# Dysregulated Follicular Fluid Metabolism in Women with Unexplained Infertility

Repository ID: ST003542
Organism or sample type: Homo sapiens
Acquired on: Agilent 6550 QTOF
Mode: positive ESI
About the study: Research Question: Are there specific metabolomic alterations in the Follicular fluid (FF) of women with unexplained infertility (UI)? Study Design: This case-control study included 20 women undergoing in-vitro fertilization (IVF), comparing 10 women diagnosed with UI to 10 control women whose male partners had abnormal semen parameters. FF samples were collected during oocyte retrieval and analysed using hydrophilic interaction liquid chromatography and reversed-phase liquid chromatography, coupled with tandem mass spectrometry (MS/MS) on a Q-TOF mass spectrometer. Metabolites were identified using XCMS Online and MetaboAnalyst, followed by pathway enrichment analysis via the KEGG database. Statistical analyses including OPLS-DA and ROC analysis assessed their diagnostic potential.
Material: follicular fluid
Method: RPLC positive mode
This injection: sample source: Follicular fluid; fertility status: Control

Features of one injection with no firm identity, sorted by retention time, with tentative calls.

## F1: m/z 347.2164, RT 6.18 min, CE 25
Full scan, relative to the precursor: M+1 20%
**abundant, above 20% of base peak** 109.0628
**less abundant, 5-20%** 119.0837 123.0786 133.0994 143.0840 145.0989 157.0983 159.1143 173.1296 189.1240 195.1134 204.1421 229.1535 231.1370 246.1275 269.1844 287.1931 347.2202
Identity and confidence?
Fragments with one fitting formula: 143.0840 C11H11+, 133.0994 C10H13+, 119.0837 C9H11+. No formula scored well. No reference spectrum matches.

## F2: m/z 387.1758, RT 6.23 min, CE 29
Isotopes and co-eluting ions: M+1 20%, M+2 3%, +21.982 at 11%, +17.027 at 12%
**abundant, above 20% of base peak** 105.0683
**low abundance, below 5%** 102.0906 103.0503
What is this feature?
Tentatively Cc1ccc(C2OC3COC(c4ccc(C)cc4)OC3C(C(O)CO)O2)cc1 (C22H26O6, [M+H]+).
Peaks:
  105.0683: C8H9+
Candidates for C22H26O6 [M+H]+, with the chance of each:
  59% Cc1ccc(C2OC3COC(c4ccc(C)cc4)OC3C(C(O)CO)O2)cc1
  41% not listed

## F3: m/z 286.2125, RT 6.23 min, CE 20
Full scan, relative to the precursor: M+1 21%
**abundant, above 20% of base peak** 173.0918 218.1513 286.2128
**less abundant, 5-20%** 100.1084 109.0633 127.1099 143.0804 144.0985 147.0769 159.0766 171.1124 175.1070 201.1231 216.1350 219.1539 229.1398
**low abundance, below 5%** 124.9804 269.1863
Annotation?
Tentative composition C19H28NO+. A better scan would help confirm this.
Peaks:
  109.0633: C7H9O+
  127.1099: C8H15O+
  218.1513: C14H20NO+ (C5H8 lost)
  269.1863: C19H25O+ (NH3 lost)
  286.2128: C19H28NO+ (precursor)
Candidates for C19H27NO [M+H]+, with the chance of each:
  24% Pentazocine, CC(C)=CCN1CCC2(C)c3cc(O)ccc3CC1C2C
  7% CC(C)=CCN1C2CCCC(c3cccc(O)c3)(C2)C1C
  5% CC=C(C)CN1CCC2(C)c3cc(O)ccc3CC1C2C
  64% not listed
